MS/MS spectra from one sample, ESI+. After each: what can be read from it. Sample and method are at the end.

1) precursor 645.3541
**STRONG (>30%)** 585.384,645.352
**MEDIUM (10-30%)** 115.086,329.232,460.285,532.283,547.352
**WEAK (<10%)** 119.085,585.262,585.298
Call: Low-mass fragments fit 119.085 C9H11+, 115.086 C5H11N2O+. tR 2.2 min.

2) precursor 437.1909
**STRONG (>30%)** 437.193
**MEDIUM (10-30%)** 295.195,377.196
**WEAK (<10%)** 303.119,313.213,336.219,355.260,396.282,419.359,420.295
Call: Tentative formulas, best first: C21H29N2O8+ (52% of fragment height). tR 2.2 min.

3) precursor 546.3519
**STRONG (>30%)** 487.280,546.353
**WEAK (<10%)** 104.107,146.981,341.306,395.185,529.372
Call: Probably LPC 18:0, C26H54NO7P, as [M+Na]+. (p = 0.73). tR 2.5 min.
Assigned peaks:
  546.353 C26H54NNaO7P+ precursor
  487.280 C23H45NaO7P+ (loss of C3H9N)
  341.306 C21H41O3+
  146.981 C2H5NaO4P+
  104.107 C5H14NO+

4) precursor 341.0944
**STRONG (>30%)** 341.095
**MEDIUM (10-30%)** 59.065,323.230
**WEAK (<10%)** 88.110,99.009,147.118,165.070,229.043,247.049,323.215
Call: Best ion formula, uncertain: C19H18O4P+. A better scan would help confirm this. tR 3.1 min.

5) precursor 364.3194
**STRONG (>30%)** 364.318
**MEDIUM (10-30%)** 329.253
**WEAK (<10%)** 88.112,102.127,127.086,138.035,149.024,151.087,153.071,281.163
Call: Best ion formula, uncertain: C21H43NNaO2+. Another ion of the same compound would help confirm this. tR 3.8 min.

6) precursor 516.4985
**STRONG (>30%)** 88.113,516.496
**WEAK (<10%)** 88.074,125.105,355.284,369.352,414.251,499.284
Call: Best ion formula, uncertain: C31H66NO4+. Likely class: Glycerolipids. A better scan would help confirm this. (p = 0.70). tR 4.6 min.

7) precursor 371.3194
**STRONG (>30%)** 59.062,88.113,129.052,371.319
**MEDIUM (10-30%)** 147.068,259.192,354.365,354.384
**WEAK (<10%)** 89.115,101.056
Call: No annotation. tR 5.0 min.

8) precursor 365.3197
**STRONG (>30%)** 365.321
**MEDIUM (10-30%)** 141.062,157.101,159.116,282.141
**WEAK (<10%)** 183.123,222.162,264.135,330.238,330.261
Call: Low-mass fragments fit 159.116 C12H15+, 157.101 C12H13+. tR 5.2 min.

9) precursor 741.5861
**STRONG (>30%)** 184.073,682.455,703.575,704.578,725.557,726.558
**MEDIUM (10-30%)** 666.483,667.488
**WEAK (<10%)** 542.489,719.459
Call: Best ion formula, uncertain: C40H83N2NaO6P+. (p = 0.59). tR 5.8 min.
Assigned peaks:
  725.557 C39H79N2NaO6P+ (loss of CH4)

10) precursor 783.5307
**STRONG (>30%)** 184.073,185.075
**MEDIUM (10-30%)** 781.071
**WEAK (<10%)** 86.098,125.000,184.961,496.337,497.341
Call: Probably PC 34:6;O, C42H72NO9P, as [M+NH4]+. (p = 0.74). tR 6.1 min.
Assigned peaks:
  184.073 C5H15NO4P+
  125.000 C2H6O4P+

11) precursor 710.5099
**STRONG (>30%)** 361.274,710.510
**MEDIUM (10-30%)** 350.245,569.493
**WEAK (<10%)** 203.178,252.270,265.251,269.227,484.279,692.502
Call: Best ion formula, uncertain: C40H73NO7P+. tR 6.2 min.
Assigned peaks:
  710.510 C40H73NO7P+ precursor
  569.493 C38H65O3+ (loss of C2H8NO4P)
  361.274 C23H37O3+
  350.245 C17H37NO4P+
  269.227 C20H29+
  265.251 C18H33O+

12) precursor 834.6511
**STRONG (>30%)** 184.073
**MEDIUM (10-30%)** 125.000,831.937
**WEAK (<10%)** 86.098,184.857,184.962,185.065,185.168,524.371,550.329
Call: A weak lead: SM 44:6;O2, C49H89N2O6P, [M+H]+. The selected precursor is its M+1 isotope peak. (p = 0.57). tR 6.6 min.

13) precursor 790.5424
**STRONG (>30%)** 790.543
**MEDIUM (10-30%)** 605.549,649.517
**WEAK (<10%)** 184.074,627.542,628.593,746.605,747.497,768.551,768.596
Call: Best ion formula, uncertain: C45H77NO8P+. (p = 0.54). tR 6.9 min.
Assigned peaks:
  790.543 C45H77NO8P+ precursor
  747.497 C43H72O8P+ (loss of C2H5N)
  605.549 C39H73O4+ (loss of C6H4NO4P)
  184.074 C5H15NO4P+

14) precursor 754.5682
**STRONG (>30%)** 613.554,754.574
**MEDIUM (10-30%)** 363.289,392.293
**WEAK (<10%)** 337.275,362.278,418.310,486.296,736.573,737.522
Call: A weak lead: PE O-38:4, C43H80NO7P, [M+H]+. (p = 0.59). tR 7.4 min.
Assigned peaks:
  754.574 C43H81NO7P+ precursor
  613.554 C41H73O3+ (loss of C2H8NO4P)
  486.296 C25H45NO6P+
  418.310 C22H45NO4P+
  363.289 C23H39O3+
  337.275 C21H37O3+

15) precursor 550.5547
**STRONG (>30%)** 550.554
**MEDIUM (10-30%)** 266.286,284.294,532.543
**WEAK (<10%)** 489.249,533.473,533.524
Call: Ion C36H72NO2+, likely [M+H]+ of C36H71NO2; structure open. (p = 0.77). tR 7.6 min.
Assigned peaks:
  550.554 C36H72NO2+ precursor
  532.543 C36H70NO+ (loss of H2O)
  284.294 C18H38NO+
Ranked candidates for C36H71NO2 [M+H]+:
  N-[(E,2S,3R)-3-hydroxyoctadec-4-en-2-yl]octadecanamide, CCCCCCCCCCCCCC=CC(O)C(C)NC(=O)CCCCCCCCCCCCCCCCC 0.06
  other 0.94

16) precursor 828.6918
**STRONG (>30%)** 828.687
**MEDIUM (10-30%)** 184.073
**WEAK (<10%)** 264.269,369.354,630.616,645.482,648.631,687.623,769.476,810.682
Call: Losses from the precursor: H2O to 810.682, C6H12O6 to 648.631. tR 8.3 min.

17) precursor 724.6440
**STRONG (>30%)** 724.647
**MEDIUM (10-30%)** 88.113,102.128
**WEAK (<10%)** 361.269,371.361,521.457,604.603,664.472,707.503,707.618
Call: Losses from the precursor: NH3 to 707.618. Low-mass fragments fit 102.128 C6H16N+. tR 8.4 min.

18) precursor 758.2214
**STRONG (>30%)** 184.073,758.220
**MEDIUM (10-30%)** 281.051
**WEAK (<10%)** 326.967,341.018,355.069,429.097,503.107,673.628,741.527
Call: Reads as siloxane background ion. A better scan would help confirm this. (p = 0.93). tR 8.6 min.

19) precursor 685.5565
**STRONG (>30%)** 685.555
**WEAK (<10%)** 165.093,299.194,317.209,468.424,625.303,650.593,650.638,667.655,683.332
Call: Best ion formula, uncertain: C45H74NaO3+. Another ion of the same compound would help confirm this. tR 9.0 min.

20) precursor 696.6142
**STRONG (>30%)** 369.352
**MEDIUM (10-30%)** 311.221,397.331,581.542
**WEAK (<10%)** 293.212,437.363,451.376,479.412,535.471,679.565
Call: Ion C42H82NO6+, likely [M+NH4]+ of C42H78O6; structure open. Likely class: Glycerolipids. A better scan would help confirm this. (p = 0.86). tR 9.0 min.
Assigned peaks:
  535.471 C34H63O4+ (loss of C8H19NO2)
  479.412 C30H55O4+
  451.376 C28H51O4+
  437.363 C27H49O4+
  397.331 C24H45O4+
  369.352 C27H45+
  311.221 C18H31O4+
  293.212 C18H29O3+

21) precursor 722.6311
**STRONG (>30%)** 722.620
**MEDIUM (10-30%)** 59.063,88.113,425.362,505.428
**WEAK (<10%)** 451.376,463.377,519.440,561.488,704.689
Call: Best ion formula, uncertain: C44H84NO6+. (p = 0.76). tR 9.0 min.
Assigned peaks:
  561.488 C36H65O4+ (loss of C8H19NO2)
  519.440 C33H59O4+
  463.377 C29H51O4+
  451.376 C28H51O4+
  425.362 C26H49O4+

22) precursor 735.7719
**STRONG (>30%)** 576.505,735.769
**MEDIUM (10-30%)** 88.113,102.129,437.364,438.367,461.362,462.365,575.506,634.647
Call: Low-mass fragments fit 102.129 C6H16N+, 88.113 C5H14N+. tR 9.0 min.

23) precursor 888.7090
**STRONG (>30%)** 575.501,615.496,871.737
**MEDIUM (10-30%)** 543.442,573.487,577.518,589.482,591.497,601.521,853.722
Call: The ion is C57H94NO6+. Likely class: Glycerolipids. (p = 0.98). tR 9.5 min.
Assigned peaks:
  615.496 C39H67O5+
  601.521 C39H69O4+
  591.497 C37H67O5+
  589.482 C37H65O5+
  577.518 C37H69O4+
  575.501 C37H67O4+
  573.487 C37H65O4+
  543.442 C35H59O4+

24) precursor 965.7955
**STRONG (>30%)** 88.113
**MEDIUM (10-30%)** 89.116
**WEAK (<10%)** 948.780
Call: Best ion formula, uncertain: C65H105O5+. tR 10.0 min.

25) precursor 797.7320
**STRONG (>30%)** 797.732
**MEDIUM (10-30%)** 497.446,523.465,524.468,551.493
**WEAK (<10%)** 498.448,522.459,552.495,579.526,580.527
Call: Best ion formula, uncertain: C48H97N2O6+. Another ion of the same compound would help confirm this. (p = 0.63). tR 10.1 min.
Assigned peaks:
  797.732 C48H97N2O6+ precursor
  580.527 C36H70NO4+
  552.495 C34H66NO4+
  524.468 C32H62NO4+

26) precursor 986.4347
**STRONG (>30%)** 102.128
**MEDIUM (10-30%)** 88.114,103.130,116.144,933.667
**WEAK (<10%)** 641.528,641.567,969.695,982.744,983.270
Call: Low-mass fragments fit 116.144 C7H18N+, 102.128 C6H16N+. tR 10.5 min.

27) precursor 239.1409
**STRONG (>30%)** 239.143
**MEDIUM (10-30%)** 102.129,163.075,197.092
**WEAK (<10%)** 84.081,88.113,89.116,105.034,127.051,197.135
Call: Low-mass fragments fit 88.113 C5H14N+, 84.081 C5H10N+. Often a marker: 84.081 (lysine or pipecolate immonium); isomers are possible. tR 11.3 min.

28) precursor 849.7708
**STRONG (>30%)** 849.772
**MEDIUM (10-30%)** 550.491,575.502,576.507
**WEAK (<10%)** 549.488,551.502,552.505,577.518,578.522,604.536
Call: Best ion formula, uncertain: C53H102NO6+. The selected precursor is its M+1 isotope peak. tR 12.4 min.

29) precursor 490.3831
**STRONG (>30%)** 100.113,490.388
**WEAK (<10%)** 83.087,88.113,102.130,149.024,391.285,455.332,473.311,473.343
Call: Low-mass fragments fit 100.113 C6H14N+, 88.113 C5H14N+. tR 12.4 min.

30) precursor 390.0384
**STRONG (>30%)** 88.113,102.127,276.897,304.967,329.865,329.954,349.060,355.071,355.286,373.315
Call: Low-mass fragments fit 102.127 C6H16N+. tR 14.7 min.

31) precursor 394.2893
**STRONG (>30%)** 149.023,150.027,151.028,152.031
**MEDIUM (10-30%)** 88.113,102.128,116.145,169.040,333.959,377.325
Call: Low-mass fragments fit 102.128 C6H16N+, 88.113 C5H14N+. tR 15.8 min.

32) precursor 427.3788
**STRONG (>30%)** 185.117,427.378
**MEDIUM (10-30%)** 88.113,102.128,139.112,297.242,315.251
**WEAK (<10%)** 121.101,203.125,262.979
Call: Ion C26H51O4+, likely [M+H]+ of C26H50O4; structure open. (p = 0.93). tR 17.5 min.
Assigned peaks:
  427.378 C26H51O4+ precursor
  315.251 C18H35O4+ (loss of C8H16)
  297.242 C18H33O3+ (loss of C8H18O)
  185.117 C10H17O3+
  139.112 C9H15O+
  121.101 C9H13+
Ranked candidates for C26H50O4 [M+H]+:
  Dioctyl sebacate, CCCCCCCCOC(=O)CCCCCCCCC(=O)OCCCCCCCC 0.30
  bis (2ethylhexyl) sebacate, CCCCC(CC)COC(=O)CCCCCCCCC(=O)OCC(CC)CCCC 0.13
  bis(6-methylheptyl) decanedioate, CC(C)CCCCCOC(=O)CCCCCCCCC(=O)OCCCCCC(C)C 0.03
  other 0.54

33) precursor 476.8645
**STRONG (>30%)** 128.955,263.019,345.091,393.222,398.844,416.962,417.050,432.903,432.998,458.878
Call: Reads as inorganic or metal-containing ion. (p = 0.65). tR 17.5 min.

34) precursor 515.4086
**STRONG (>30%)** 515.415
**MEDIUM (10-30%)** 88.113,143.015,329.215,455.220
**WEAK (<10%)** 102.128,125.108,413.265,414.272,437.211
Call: Low-mass fragments fit 125.108 C7H13N2+, 102.128 C6H16N+, 88.113 C5H14N+. tR 17.6 min.

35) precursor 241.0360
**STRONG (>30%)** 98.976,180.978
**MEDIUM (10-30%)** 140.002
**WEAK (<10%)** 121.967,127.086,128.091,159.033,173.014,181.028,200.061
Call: Reads as metal adduct ion. (p = 0.53). tR 17.7 min.

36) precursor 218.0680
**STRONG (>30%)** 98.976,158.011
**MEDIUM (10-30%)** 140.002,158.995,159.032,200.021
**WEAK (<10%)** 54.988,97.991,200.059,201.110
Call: Probably not a sample metabolite as such: calcium adduct ion, CaC7H16NO4+. (p = 0.62). tR 18.3 min.

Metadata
Species: Homo sapiens
Clinical group: scleroderma with PAH
Method: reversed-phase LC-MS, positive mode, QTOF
Material: plasma
Treatment: rest
Project: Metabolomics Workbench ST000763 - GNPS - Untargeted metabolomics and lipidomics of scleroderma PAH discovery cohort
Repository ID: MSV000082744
